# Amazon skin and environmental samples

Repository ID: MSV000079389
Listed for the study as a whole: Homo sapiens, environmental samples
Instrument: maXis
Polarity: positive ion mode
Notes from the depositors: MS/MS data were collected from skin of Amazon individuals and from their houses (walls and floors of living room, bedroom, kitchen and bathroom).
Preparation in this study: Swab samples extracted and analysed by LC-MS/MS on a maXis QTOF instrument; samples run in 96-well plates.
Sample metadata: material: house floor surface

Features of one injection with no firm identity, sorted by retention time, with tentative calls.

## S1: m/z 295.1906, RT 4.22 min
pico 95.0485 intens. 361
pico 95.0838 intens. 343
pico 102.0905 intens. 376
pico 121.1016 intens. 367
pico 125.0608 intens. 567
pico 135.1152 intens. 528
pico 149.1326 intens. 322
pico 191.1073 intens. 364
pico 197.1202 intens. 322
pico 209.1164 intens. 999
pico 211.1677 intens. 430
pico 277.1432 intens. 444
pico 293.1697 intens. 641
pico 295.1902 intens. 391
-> Composition C17H27O4+; not identified further. This scan alone may not settle the call.

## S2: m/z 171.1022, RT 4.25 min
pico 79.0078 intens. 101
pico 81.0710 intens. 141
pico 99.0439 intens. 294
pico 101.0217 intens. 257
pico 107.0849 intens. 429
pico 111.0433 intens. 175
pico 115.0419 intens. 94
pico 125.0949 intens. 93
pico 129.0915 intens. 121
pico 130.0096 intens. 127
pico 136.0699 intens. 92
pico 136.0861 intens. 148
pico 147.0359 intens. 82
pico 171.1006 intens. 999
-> Composition C9H15O3+; not identified further.

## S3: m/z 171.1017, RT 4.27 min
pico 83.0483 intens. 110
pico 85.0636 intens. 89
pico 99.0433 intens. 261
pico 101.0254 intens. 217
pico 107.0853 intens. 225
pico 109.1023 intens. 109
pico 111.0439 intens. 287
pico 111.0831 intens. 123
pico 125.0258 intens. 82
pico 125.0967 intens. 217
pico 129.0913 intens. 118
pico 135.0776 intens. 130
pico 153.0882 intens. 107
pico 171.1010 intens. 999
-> Composition C9H15O3+; not identified further. This scan alone may not settle the call.

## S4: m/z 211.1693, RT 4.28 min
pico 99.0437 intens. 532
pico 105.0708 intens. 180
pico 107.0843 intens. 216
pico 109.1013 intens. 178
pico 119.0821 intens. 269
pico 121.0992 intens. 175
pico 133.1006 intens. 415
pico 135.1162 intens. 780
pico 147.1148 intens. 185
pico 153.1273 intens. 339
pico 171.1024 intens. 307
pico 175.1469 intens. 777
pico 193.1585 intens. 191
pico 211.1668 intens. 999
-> Mass differences fit H2O to 193.1585, 2 H2O to 175.1469. By mass alone: 135.1162 C10H15+, 109.1013 C8H13+.

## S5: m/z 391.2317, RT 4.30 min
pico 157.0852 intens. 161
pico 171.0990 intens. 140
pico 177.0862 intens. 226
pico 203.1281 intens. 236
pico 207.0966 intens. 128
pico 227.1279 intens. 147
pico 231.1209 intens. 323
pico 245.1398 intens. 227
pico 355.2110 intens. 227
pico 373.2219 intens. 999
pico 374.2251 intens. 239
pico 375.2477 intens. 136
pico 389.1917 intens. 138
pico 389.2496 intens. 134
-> Best ion formula, uncertain: C19H35O8+.
Annotated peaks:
  157.0852: C8H13O3+
  203.1281: C10H19O4+
  227.1279: C12H19O4+
  245.1398: C12H21O5+
  355.2110: C19H31O6+ (loss of 2 H2O)
  373.2219: C19H33O7+ (loss of H2O)

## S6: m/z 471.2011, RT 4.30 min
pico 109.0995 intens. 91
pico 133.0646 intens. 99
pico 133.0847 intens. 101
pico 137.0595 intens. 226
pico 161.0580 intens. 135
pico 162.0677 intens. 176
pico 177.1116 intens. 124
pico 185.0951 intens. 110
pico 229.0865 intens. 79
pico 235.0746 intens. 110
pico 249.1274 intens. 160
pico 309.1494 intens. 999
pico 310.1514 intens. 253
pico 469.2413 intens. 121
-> Best ion formula, uncertain: C26H31O8+.
Annotated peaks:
  133.0646: C9H9O+
  137.0595: C8H9O2+
  162.0677: C10H10O2+•
  177.1116: C8H17O4+
  185.0951: C13H13O+
  229.0865: C14H13O3+
  235.0746: C16H11O2+
  249.1274: C18H17O+
  309.1494: C20H21O3+

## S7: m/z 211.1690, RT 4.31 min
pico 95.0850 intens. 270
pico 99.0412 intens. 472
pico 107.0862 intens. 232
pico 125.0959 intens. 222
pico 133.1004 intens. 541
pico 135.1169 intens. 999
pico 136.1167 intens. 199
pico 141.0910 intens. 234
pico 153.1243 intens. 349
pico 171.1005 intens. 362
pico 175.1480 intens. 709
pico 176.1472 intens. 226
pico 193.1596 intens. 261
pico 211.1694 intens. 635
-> Composition C13H23O2+; not identified further.

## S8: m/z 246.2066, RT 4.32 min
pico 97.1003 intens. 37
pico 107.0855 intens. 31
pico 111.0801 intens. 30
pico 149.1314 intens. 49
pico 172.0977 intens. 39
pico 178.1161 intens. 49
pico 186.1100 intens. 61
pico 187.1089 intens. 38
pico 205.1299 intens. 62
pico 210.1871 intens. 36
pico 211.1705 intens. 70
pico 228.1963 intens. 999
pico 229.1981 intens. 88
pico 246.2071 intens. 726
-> Composition C13H28NO3+; not identified further. This scan alone may not settle the call.
Ranked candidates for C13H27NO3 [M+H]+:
  6-heptyl-2-(hydroxymethyl)piperidine-3,4-diol, CCCCCCCC1CC(O)C(O)C(CO)N1 0.06
  2-(hydroxymethyl)-5-octylpyrrolidine-3,4-diol, CCCCCCCCC1NC(CO)C(O)C1O 0.05
  CCCCCCCCC(O)CC(=O)NCCO (in silico) 0.03
  something else 0.86
Annotated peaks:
  149.1314: C11H17+ (loss of C2H11NO3)
  211.1705: C13H23O2+ (loss of H2O + NH3)
  228.1963: C13H26NO2+ (loss of H2O)
  246.2071: precursor

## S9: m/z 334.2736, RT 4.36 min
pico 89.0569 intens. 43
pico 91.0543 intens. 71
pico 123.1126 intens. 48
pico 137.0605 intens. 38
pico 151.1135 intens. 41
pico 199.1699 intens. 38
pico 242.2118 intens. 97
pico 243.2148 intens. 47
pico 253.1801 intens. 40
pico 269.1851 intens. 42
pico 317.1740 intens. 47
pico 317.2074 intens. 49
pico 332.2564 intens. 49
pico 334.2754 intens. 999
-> Best ion formula, uncertain: C21H36NO2+.

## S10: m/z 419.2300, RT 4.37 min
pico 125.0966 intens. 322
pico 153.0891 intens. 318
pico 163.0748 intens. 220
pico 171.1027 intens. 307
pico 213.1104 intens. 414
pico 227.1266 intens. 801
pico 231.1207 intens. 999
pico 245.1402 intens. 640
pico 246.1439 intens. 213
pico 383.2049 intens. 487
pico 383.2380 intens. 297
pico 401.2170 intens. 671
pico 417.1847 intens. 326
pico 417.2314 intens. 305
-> Best ion formula, uncertain: C20H35O9+. Another ion of the same compound would help confirm this.

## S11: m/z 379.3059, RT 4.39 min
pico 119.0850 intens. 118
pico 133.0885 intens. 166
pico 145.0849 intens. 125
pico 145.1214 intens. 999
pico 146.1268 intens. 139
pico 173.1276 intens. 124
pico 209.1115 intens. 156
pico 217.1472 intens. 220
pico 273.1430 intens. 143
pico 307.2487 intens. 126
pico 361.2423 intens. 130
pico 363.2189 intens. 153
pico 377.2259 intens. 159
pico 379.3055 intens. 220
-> Best ion formula, uncertain: C20H43O6+. This scan alone may not settle the call.

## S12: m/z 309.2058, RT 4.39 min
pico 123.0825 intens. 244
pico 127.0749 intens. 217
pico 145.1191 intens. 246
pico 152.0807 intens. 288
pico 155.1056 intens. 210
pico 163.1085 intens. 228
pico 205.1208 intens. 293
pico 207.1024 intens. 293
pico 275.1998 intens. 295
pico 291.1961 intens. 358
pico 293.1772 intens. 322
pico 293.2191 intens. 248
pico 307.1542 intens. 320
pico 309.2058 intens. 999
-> Best ion formula, uncertain: C18H29O4+.

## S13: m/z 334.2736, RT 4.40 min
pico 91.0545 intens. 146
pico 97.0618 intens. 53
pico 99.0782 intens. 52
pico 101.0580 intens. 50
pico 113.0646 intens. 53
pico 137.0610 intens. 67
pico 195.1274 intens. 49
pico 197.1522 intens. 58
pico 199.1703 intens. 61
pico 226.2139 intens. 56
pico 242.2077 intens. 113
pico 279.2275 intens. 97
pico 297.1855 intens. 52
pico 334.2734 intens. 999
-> Best ion formula, uncertain: C21H36NO2+.

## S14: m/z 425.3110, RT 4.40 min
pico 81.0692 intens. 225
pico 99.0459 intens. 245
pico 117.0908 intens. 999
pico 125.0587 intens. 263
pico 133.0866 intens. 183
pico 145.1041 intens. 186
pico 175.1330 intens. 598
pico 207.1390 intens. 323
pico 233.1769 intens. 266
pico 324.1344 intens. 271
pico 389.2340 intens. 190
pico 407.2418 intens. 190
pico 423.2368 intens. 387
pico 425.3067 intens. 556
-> By mass alone: 133.0866 C6H13O3+, 81.0692 C6H9+.

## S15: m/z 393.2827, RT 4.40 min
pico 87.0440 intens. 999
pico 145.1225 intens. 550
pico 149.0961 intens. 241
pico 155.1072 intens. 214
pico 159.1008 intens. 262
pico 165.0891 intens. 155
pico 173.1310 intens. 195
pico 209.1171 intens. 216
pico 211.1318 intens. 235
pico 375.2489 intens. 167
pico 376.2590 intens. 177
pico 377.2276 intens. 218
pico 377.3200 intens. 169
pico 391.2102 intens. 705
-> By mass alone: 155.1072 C9H15O2+, 87.0440 C4H7O2+.

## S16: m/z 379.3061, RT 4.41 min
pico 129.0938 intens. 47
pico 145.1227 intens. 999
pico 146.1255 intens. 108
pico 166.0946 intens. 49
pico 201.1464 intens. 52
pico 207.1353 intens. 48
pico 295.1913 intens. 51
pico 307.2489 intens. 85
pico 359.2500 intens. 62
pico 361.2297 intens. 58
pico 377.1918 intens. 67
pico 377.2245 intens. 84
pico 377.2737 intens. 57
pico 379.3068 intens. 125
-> Ion C20H43O6+, likely [M+H]+ of C20H42O6; structure open.
Ranked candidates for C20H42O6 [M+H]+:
  4-[4-[4-[4-(4-hydroxybutoxy)butoxy]butoxy]butoxy]butan-1-ol, OCCCCOCCCCOCCCCOCCCCOCCCCO 0.38
  CCCCCCC(C)(OOC(C)(C)CC(C)O)OOC(C)(C)CC(C)O 0.05
  CCCCOCC(OC(OC)C(COCCCC)OCCCC)C(C)O 0.05
  CCCCOCC(OCCCC)C(OC)OC(CO)C(C)OCCCC 0.04
  something else 0.48
Annotated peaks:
  145.1227: C8H17O2+
  307.2489: C16H35O5+ (loss of C4H8O)
  379.3068: precursor

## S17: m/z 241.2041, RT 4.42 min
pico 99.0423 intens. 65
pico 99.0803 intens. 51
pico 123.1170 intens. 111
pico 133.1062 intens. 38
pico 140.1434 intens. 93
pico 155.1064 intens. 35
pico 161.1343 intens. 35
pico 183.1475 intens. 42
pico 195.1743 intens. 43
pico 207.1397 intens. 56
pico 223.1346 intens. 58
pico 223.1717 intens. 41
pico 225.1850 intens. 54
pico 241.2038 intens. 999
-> By mass alone: 140.1434 C9H18N+.

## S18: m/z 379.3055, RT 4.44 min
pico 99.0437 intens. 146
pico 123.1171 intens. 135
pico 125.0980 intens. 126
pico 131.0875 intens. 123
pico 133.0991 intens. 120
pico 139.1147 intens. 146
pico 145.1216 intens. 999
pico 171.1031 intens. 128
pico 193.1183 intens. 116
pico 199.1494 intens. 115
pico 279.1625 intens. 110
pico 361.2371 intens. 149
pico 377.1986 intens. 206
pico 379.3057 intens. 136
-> Best ion formula, uncertain: C20H43O6+.

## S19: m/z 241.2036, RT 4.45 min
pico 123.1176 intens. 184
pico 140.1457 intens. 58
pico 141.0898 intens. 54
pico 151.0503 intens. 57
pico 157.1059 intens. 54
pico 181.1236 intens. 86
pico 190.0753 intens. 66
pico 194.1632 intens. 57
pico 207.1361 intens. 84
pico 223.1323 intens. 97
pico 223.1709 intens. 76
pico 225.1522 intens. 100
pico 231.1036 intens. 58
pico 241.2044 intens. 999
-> No annotation.

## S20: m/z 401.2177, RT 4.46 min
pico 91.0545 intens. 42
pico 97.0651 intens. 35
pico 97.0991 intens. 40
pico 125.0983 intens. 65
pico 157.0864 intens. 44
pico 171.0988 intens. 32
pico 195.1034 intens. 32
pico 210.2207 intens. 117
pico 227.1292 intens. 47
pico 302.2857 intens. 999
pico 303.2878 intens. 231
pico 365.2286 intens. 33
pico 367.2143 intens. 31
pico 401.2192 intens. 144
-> Best ion formula, uncertain: C20H33O8+. This scan alone may not settle the call. Much of the strong signal is not assigned to this ion.

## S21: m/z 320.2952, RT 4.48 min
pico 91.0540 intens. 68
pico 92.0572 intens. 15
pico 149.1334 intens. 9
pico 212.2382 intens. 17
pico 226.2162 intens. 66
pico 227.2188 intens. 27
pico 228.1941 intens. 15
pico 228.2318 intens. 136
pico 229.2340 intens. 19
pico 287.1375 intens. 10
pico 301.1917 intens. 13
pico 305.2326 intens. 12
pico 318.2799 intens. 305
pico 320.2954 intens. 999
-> Best ion formula, uncertain: C21H38NO+.

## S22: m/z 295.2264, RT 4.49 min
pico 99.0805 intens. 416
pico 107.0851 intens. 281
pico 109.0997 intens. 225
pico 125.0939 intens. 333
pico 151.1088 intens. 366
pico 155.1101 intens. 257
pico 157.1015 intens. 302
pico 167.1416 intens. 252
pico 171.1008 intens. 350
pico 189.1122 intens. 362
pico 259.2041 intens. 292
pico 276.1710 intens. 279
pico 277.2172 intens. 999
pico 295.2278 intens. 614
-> Composition C18H31O3+; not identified further. Much of the strong signal is not assigned to this ion.

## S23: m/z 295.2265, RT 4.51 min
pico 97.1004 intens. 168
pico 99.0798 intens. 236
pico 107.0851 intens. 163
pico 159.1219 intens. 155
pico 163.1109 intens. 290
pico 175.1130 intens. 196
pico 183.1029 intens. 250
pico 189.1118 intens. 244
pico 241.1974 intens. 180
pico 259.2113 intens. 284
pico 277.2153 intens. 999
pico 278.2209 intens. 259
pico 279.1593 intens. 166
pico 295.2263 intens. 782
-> Composition C18H31O3+; not identified further.

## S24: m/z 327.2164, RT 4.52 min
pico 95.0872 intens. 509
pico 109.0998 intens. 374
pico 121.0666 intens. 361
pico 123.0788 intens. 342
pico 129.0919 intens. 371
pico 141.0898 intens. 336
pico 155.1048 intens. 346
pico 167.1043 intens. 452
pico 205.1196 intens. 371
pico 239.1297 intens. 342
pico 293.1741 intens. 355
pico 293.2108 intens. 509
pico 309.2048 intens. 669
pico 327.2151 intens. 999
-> Best ion formula, uncertain: C18H31O5+. This scan alone may not settle the call. Much of the strong signal is not assigned to this ion.

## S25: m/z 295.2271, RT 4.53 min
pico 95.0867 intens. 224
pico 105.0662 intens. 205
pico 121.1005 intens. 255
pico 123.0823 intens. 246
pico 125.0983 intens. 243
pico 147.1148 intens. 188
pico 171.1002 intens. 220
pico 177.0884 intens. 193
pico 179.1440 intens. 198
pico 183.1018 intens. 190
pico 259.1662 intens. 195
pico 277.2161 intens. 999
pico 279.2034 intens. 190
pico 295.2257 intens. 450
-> Composition C18H31O3+; not identified further.

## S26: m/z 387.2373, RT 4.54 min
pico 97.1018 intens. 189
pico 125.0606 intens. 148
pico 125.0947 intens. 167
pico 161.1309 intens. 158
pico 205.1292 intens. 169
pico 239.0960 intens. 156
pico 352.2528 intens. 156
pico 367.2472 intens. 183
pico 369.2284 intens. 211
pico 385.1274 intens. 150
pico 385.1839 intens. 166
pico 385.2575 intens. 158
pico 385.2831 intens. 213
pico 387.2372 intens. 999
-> Best ion formula, uncertain: C20H35O7+. This scan alone may not settle the call.

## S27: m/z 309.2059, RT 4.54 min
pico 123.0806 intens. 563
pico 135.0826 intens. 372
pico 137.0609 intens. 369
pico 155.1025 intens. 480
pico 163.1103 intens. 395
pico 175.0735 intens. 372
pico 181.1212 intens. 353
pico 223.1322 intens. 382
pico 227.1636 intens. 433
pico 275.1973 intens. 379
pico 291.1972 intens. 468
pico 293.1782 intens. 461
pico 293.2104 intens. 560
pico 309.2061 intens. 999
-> Best ion formula, uncertain: C18H29O4+.

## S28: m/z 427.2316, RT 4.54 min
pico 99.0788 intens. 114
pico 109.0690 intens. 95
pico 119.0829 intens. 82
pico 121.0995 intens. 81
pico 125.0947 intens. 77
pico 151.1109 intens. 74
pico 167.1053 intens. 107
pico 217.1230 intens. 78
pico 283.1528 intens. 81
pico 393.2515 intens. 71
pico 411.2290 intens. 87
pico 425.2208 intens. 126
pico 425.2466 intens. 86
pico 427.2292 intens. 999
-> Composition C20H36NaO8+; not identified further. Another ion of the same compound would help confirm this.

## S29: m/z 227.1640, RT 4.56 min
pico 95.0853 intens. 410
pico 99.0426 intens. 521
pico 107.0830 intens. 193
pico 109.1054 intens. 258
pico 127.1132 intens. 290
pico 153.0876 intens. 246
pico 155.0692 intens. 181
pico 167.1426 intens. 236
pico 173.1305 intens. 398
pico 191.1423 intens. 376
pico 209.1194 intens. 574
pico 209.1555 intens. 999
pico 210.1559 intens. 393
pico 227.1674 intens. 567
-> Mass differences fit 2 H2O to 191.1423, C2H4O2 to 167.1426. By mass alone: 95.0853 C7H11+.
